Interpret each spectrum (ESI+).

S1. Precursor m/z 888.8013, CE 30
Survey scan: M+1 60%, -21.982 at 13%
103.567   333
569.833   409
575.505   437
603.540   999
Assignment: The ion is C56H106NO6+. Elutes at 22.2 min.

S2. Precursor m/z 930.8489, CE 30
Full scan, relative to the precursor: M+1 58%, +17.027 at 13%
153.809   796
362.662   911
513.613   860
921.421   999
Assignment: Tentative composition C59H112NO6+. Much of the strong signal is not assigned to this ion. Elutes at 22.6 min.

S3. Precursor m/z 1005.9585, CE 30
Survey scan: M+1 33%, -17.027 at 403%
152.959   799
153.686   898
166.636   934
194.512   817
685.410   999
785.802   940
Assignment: Tentative composition C64H126NO6+. What was isolated is the M+1 isotope of that ion. Elutes at 22.0 min.

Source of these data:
Species: Caenorhabditis elegans
Mass spectrometer: Thermo Orbitrap ID-X Tribrid
Study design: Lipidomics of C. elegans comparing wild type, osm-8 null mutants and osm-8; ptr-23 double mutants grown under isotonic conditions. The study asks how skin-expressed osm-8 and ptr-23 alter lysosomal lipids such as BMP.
Genotype: osm-8(dr170) mutant
Time: day 1 adult
Medium: NGM plates with OP50, 51 mM NaCl
Material: whole worms (day 1 adults)
Method: positive mode lipidomics, C18
Project: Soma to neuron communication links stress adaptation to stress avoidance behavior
